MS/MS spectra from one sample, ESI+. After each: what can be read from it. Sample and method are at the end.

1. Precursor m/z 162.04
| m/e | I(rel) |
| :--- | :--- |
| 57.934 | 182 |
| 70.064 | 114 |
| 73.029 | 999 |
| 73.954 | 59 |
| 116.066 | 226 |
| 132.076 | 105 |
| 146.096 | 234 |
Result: Small ions: 73.029 C3H5O2+. Retention time: 1052 s.

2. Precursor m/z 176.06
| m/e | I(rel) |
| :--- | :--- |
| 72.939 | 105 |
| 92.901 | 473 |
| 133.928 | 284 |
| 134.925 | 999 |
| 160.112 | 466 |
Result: Likely inorganic or metal-containing ion. A better scan would help confirm this. Confidence 0.78. Retention time: 1052 s.

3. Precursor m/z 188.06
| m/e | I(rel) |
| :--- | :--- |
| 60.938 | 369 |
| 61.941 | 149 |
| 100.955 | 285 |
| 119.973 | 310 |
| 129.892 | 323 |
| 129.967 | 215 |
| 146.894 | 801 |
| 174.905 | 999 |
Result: Likely inorganic or metal-containing ion. Confidence 0.80. Retention time: 1052 s.

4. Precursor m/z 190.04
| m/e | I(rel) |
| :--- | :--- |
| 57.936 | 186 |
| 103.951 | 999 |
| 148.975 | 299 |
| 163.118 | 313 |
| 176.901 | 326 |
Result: Likely inorganic or metal-containing ion. A better scan would help confirm this. Confidence 0.78. Retention time: 1052 s.

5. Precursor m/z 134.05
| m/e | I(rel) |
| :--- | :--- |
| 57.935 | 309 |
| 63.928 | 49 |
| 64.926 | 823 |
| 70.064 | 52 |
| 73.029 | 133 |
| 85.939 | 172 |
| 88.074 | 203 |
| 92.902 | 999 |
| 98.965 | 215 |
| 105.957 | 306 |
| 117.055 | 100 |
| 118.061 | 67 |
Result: Likely inorganic or metal-containing ion. Confidence 0.80. Retention time: 1052 s.

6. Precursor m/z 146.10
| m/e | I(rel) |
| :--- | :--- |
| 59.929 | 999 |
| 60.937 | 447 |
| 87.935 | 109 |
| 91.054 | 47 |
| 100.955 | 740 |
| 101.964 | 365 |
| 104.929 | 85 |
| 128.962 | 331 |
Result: Likely inorganic or metal-containing ion. Confidence 0.80. Retention time: 1053 s.

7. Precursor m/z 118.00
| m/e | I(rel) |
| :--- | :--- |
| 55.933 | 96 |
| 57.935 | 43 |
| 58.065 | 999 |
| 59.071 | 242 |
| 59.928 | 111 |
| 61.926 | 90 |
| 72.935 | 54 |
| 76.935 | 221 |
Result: Likely inorganic or metal-containing ion. A better scan would help confirm this. Confidence 0.78. Retention time: 1053 s.

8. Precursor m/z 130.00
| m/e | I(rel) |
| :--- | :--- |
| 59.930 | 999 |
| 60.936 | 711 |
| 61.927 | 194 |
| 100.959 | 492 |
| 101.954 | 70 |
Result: Likely inorganic or metal-containing ion. Confidence 0.80. Retention time: 1053 s.

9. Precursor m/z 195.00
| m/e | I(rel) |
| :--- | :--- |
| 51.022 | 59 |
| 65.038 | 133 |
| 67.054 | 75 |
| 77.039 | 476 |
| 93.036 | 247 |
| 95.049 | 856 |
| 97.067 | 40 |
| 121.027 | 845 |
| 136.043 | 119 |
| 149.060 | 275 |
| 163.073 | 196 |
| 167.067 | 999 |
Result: Unassigned. Retention time: 1054 s.

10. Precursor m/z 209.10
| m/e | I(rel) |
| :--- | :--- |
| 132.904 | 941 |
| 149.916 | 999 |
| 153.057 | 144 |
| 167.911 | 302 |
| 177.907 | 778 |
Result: Likely inorganic or metal-containing ion. A better scan would help confirm this. Confidence 0.78. Retention time: 1054 s.

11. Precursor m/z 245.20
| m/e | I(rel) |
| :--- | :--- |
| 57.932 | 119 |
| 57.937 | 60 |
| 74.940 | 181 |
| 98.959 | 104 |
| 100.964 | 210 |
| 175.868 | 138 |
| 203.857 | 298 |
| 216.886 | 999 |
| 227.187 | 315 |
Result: Likely inorganic or metal-containing ion. A better scan would help confirm this. Confidence 0.78. Retention time: 1054 s.

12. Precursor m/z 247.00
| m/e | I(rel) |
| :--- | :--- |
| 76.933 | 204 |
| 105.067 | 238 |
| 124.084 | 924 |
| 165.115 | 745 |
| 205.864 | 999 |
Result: Likely inorganic or metal-containing ion. A better scan would help confirm this. Confidence 0.78. Retention time: 1054 s.

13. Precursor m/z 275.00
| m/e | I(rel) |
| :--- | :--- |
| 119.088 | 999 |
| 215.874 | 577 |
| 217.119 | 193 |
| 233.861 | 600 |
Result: Likely inorganic or metal-containing ion. A better scan would help confirm this. Confidence 0.78. Retention time: 1054 s.

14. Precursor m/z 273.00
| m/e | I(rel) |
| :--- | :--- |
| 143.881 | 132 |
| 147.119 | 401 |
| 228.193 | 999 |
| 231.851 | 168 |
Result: Likely inorganic or metal-containing ion. A better scan would help confirm this. Confidence 0.78. Retention time: 1054 s.

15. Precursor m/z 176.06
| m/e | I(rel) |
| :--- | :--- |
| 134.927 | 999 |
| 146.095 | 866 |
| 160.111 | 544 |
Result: Likely inorganic or metal-containing ion. A better scan would help confirm this. Confidence 0.78. Retention time: 1054 s.

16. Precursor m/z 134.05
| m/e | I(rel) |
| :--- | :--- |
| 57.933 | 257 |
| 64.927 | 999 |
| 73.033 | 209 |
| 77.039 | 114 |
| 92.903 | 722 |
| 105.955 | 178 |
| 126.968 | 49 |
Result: Likely inorganic or metal-containing ion. Confidence 0.80. Retention time: 1055 s.

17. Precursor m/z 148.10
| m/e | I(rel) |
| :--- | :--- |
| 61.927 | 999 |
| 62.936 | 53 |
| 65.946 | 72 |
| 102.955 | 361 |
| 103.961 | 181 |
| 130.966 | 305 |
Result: Likely inorganic or metal-containing ion. Confidence 0.80. Retention time: 1055 s.

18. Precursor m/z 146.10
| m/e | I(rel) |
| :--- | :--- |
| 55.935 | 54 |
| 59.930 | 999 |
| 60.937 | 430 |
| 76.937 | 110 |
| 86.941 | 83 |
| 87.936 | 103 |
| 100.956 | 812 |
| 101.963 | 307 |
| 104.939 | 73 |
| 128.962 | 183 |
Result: Likely inorganic or metal-containing ion. Confidence 0.80. Retention time: 1055 s.

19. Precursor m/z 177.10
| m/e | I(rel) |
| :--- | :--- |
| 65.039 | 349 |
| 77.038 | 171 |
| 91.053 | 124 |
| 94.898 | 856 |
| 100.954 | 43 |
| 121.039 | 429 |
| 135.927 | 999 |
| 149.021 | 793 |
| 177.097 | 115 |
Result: Small ions: 65.039 C5H5+. Retention time: 1056 s.

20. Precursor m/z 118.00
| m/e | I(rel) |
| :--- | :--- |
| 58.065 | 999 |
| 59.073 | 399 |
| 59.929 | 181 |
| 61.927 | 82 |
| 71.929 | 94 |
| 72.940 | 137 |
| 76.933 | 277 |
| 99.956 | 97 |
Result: Likely inorganic or metal-containing ion. A better scan would help confirm this. Confidence 0.78. Retention time: 1056 s.

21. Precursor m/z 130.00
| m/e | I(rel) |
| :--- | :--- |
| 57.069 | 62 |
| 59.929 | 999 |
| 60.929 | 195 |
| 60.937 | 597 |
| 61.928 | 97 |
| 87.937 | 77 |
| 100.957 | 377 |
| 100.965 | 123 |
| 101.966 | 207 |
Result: Likely inorganic or metal-containing ion. Confidence 0.80. Retention time: 1056 s.

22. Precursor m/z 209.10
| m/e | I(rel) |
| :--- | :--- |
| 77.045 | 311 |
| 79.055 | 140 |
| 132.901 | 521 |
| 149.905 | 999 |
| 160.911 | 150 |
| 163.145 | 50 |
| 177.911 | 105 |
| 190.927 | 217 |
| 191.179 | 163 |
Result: Likely inorganic or metal-containing ion. A better scan would help confirm this. Confidence 0.78. Retention time: 1056 s.

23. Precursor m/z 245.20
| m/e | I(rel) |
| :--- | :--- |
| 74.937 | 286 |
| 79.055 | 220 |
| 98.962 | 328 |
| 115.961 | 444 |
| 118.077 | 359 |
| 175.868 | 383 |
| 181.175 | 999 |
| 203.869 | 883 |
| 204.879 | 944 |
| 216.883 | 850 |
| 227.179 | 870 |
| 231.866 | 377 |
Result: Likely inorganic or metal-containing ion. A better scan would help confirm this. Confidence 0.78. Retention time: 1056 s.

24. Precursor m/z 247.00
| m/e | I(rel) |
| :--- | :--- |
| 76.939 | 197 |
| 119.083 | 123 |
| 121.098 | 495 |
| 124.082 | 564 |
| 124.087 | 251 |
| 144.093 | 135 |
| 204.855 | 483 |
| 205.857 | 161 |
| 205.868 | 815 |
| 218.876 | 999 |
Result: Likely inorganic or metal-containing ion. A better scan would help confirm this. Confidence 0.78. Retention time: 1056 s.

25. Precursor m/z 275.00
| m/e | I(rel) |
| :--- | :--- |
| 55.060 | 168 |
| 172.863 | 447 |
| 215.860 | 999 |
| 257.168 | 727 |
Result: Likely inorganic or metal-containing ion. A better scan would help confirm this. Confidence 0.78. Retention time: 1057 s.

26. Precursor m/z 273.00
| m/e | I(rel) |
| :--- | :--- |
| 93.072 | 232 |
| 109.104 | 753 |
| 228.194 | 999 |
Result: Likely inorganic or metal-containing ion. A better scan would help confirm this. Confidence 0.78. Retention time: 1057 s.

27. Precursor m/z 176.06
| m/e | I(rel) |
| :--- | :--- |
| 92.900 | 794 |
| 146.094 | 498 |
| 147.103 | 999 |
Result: Likely inorganic or metal-containing ion. A better scan would help confirm this. Confidence 0.78. Retention time: 1057 s.

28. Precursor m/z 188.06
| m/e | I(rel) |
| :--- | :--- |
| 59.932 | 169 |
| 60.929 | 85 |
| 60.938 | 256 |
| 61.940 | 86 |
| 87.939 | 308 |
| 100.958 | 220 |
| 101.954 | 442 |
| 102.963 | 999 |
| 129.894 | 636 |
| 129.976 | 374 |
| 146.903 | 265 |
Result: Likely inorganic or metal-containing ion. Confidence 0.80. Retention time: 1057 s.

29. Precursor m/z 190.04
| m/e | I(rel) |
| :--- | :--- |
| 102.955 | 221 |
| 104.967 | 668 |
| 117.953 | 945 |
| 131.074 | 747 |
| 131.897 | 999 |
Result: Likely inorganic or metal-containing ion. A better scan would help confirm this. Confidence 0.78. Retention time: 1057 s.

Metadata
Source: Mus musculus
MS platform: ABI Sciex 5600 TripleTOF
Material: serum
Genotype: Ahr heterozygous (Ahr+/-)
Treatment: none (chow diet)
Run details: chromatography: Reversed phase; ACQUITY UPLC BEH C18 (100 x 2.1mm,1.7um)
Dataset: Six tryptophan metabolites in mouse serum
